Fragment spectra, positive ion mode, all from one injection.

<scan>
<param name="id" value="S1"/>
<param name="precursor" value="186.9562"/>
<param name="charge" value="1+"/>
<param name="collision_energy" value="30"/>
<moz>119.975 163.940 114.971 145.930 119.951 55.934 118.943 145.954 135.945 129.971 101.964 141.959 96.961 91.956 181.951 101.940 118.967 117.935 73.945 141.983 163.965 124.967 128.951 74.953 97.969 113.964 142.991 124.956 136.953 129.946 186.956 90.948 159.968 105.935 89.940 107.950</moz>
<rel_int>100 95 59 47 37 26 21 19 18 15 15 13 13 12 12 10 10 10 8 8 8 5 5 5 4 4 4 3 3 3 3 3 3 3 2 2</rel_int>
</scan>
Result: Likely inorganic or metal-containing ion. (p = 0.80). Retention time: 2 s.

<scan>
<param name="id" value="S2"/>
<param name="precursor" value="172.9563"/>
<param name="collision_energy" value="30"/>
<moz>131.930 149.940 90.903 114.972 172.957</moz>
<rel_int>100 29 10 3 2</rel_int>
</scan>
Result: Likely inorganic or metal-containing ion. (p = 0.80). Retention time: 3 s.

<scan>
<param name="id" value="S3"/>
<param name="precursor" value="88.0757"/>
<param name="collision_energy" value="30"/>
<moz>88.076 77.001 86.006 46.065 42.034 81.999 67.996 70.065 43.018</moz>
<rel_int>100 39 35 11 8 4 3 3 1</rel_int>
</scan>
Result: Tentative composition C4H10NO+. The call may need more than this one scan. The spectrum may be mixed. Retention time: 3 s.

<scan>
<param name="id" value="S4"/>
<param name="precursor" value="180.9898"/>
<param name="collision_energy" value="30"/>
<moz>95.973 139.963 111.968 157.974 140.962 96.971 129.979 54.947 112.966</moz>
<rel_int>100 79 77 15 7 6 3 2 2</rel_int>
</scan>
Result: Tentative composition C6H6KO4+. Another ion of the same compound would help confirm this. Much of the strong signal is not assigned to this ion. Retention time: 2 s.

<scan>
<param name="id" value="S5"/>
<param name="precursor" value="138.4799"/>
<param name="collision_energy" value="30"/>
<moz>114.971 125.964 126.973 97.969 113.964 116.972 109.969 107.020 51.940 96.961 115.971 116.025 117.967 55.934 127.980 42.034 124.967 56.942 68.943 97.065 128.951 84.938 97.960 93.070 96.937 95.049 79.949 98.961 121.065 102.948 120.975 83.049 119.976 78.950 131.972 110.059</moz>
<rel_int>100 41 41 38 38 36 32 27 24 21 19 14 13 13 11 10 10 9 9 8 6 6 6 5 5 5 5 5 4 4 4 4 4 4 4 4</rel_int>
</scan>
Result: Unknown. The spectrum may be mixed. Retention time: 3 s.

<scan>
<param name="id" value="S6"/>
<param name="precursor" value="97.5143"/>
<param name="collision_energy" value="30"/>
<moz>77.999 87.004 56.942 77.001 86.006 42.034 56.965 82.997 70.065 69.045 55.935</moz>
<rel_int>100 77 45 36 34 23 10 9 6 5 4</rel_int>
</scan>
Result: Unassigned. Retention time: 2 s.

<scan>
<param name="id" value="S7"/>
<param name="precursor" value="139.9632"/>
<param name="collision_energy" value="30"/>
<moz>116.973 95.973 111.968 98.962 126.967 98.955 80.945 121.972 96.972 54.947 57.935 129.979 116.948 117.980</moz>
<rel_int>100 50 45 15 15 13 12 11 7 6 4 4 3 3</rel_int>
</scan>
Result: Likely inorganic or metal-containing ion. (p = 0.80). Retention time: 2 s.

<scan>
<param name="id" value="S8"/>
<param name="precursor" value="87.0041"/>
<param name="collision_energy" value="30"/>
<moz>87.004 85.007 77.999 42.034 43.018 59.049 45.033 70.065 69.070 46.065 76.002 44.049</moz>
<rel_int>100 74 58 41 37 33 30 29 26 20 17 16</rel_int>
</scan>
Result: No confident match or formula. Retention time: 2 s.

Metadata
Species: Lacticaseibacillus casei
Mass spectrometer: Thermo Orbitrap Exploris 120
Sample metadata: treatment: hydrogen peroxide oxidative stress; dose: 1.5 mM; medium: MRS; time: 2 hours; method: positive ion mode, reversed phase; material: bacterial cells; genotype: wild type
Title: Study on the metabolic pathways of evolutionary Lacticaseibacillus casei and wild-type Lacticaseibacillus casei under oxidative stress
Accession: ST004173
